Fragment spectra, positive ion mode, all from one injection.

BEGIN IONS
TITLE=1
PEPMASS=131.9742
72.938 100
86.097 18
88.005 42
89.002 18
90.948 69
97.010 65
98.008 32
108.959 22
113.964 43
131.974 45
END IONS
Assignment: Likely iron adduct ion: FeC2H6NO2+. Observed at 6.6 min.

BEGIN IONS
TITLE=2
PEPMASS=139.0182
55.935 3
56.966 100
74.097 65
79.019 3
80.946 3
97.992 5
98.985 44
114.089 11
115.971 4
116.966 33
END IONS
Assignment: Reads as inorganic or metal-containing ion. Observed at 6.9 min.

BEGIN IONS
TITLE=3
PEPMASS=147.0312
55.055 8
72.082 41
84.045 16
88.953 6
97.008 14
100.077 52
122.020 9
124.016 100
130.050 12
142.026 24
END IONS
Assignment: By mass alone: 84.045 C4H6NO+, 55.055 C4H7+. Often a marker: 84.045 (glutamate or glutamine fragment); isomers are possible. Observed at 6.7 min.

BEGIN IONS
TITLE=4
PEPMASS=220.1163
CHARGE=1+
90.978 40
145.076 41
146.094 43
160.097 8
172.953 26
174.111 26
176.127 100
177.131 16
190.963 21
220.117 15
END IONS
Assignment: Tentative composition C9H18NO5+. A better scan would help confirm this. Observed at 6.5 min.

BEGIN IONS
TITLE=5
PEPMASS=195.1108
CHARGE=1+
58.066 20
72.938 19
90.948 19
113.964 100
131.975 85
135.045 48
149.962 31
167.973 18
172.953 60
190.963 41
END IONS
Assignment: Ion formula C8H16N2NaO2+; adduct and structure open. This ion alone may not settle the call. Some main peaks are unassigned, so the spectrum may be mixed. Observed at 6.9 min.

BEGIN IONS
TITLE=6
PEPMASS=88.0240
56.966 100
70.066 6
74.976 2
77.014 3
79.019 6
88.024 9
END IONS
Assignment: Not annotated. Observed at 6.5 min.

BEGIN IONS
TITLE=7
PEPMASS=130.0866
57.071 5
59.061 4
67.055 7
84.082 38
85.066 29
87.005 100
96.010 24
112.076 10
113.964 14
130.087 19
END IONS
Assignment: Likely formula C6H11NO2 ([M+H]+, ion C6H12NO2+). Some main peaks are unassigned, so the spectrum may be mixed. Observed at 6.5 min.

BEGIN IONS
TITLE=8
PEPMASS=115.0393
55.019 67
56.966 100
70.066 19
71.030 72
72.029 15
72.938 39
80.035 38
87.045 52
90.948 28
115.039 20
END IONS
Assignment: Neutral losses: CO to 87.045, C2H4O2 to 55.019. By mass alone: 87.045 C4H7O2+, 55.019 C3H3O+. Observed at 6.5 min.

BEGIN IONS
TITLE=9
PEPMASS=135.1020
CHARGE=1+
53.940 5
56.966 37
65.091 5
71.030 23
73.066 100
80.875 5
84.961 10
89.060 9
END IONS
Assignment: Tentatively 2-(2-Ethoxyethoxy)ethanol, CCOCCOCCO (C6H14O3, [M+H]+). Likely class: Organooxygen compounds. Observed at 6.8 min.
Candidates for C6H14O3 [M+H]+, with the chance of each: 2-(2-Ethoxyethoxy)ethanol, CCOCCOCCO, p=64%; other, p=36%
Assigned peaks: 73.066 C4H9O+ (C2H6O2 lost); 89.060 C4H9O2+ (C2H6O lost)

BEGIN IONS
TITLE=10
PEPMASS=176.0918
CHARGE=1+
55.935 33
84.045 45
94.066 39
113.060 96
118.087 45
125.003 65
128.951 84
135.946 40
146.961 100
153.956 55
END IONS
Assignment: Likely formula C7H13NO4 ([M+H]+, ion C7H14NO4+). Some main peaks are unassigned, so the spectrum may be mixed. Observed at 6.7 min.

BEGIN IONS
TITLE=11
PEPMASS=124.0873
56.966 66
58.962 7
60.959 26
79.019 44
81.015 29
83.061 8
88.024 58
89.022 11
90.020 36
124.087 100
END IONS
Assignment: Tentative composition C6H10N3+. Some main peaks are unassigned, so the spectrum may be mixed. Observed at 6.5 min.

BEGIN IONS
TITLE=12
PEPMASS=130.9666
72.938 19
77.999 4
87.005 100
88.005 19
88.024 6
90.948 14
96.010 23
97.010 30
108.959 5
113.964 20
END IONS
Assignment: Likely iron adduct ion: FeC2H5NO2+. Observed at 6.9 min.

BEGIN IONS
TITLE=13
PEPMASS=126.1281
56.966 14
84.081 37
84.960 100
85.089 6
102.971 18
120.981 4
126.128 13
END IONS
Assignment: Ion formula C8H16N+; adduct and structure open. Some main peaks are unassigned, so the spectrum may be mixed. Observed at 6.6 min.

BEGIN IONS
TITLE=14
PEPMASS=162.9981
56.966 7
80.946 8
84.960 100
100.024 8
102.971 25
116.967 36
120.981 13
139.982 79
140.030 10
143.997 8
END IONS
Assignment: Reads as inorganic or metal-containing ion. Observed at 6.8 min.

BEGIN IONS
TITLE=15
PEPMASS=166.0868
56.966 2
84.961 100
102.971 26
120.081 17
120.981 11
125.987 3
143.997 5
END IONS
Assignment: Ion formula C9H12NO2+; adduct and structure open. Some main peaks are unassigned, so the spectrum may be mixed. Observed at 6.6 min.

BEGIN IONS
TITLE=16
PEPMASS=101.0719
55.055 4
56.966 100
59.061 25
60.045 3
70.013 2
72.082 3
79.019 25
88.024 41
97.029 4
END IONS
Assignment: Neutral losses: C2H2O to 59.061. By mass alone: 59.061 C2H7N2+. Observed at 6.7 min.

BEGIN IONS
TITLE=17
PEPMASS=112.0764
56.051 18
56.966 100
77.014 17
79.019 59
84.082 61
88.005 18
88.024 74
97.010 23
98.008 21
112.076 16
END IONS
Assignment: Tentative composition C6H10NO+. Some main peaks are unassigned, so the spectrum may be mixed. Observed at 6.6 min.

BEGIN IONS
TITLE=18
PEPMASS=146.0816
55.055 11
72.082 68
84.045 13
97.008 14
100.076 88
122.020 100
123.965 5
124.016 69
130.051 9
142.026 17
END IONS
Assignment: Likely formula C6H11NO3 ([M+H]+, ion C6H12NO3+). Some main peaks are unassigned, so the spectrum may be mixed. Observed at 6.7 min.

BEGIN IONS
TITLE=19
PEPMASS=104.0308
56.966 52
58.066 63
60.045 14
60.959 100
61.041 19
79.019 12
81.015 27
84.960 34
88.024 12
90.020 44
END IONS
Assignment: Not annotated. Observed at 6.5 min.

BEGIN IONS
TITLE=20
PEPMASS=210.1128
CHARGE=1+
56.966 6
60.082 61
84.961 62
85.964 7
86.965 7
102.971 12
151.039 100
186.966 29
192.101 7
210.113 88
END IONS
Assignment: Tentative composition C11H16NO3+. A better scan would help confirm this. Observed at 6.9 min.
Assigned peaks: 60.082 C3H10N+ (C8H6O3 lost); 151.039 C8H7O3+ (C3H9N lost); 192.101 C11H14NO2+ (H2O lost); 210.113 precursor

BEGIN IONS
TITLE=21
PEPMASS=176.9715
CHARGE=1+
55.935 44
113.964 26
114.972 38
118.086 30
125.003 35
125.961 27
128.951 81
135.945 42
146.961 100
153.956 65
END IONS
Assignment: Reads as inorganic or metal-containing ion. Observed at 6.6 min.

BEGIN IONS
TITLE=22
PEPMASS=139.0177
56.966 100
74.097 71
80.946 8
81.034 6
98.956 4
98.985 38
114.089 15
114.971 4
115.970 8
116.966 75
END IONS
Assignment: Likely calcium adduct ion: CaC4H7N2O+. Observed at 6.5 min.

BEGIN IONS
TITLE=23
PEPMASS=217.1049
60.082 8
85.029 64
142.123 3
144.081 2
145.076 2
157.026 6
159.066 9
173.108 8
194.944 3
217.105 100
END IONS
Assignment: No annotation. Observed at 6.6 min.

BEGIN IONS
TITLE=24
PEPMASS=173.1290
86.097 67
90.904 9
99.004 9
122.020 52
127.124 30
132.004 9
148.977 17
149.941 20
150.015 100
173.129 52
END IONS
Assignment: Likely formula C8H16N2O2 ([M+H]+, ion C8H17N2O2+). Some main peaks are unassigned, so the spectrum may be mixed. Observed at 6.7 min.

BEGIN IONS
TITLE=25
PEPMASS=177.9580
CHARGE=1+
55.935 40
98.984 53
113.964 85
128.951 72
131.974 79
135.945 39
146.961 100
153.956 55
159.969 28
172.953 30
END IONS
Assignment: Reads as inorganic or metal-containing ion. Observed at 6.5 min.

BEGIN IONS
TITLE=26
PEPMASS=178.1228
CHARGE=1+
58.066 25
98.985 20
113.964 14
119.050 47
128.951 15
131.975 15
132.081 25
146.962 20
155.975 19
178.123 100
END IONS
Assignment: Ion formula C11H16NO+; adduct and structure open. Observed at 6.9 min.

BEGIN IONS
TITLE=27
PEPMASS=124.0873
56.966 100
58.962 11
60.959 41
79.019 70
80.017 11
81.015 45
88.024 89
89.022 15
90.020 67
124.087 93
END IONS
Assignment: Tentative composition C6H10N3+. Some main peaks are unassigned, so the spectrum may be mixed. Observed at 6.8 min.

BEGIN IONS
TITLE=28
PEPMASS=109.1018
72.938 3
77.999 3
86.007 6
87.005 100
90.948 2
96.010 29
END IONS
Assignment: Tentative composition C8H13+. The call may need more than this one scan. Some main peaks are unassigned, so the spectrum may be mixed. Observed at 6.6 min.

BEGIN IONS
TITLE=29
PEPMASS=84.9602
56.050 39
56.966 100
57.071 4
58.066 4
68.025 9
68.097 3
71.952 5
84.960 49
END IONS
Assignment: Neutral losses: CO to 56.966. Observed at 6.6 min.

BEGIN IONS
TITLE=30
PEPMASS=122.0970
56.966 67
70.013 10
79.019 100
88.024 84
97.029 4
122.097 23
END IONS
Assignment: Tentative composition C8H12N+. The call may need more than this one scan. Some main peaks are unassigned, so the spectrum may be mixed. Observed at 6.8 min.

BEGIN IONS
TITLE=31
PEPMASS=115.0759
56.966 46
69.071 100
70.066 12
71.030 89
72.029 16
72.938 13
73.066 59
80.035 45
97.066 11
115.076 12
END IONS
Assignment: Neutral losses: H2O to 97.066, C2H2O to 73.066, CH2O2 to 69.071. By mass alone: 73.066 C4H9O+, 70.066 C4H8N+, 69.071 C5H9+. Observed at 6.9 min.

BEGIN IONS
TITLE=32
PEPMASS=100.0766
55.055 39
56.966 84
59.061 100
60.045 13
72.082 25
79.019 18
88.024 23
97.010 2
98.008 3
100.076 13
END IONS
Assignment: Ion formula C5H10NO+; adduct and structure open. May be an in-source fragment. Some main peaks are unassigned, so the spectrum may be mixed. Observed at 6.7 min.

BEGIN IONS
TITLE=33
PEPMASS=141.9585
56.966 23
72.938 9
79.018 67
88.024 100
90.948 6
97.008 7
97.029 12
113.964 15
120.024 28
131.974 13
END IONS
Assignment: Reads as inorganic or metal-containing ion. A better scan would help confirm this. Observed at 6.7 min.

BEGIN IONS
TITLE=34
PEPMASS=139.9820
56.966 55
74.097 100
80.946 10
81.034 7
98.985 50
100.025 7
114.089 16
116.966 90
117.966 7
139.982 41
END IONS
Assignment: Reads as inorganic or metal-containing ion. Observed at 6.5 min.

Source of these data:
Sample origin: Equus caballus
Health: equine metabolic syndrome (EMS treated group)
Material: blood plasma
Method: dd-MS2 acquisition
Study: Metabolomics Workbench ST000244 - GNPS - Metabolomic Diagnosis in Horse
Tags: Metabolomics Workbench, ST000244, comparison
MassIVE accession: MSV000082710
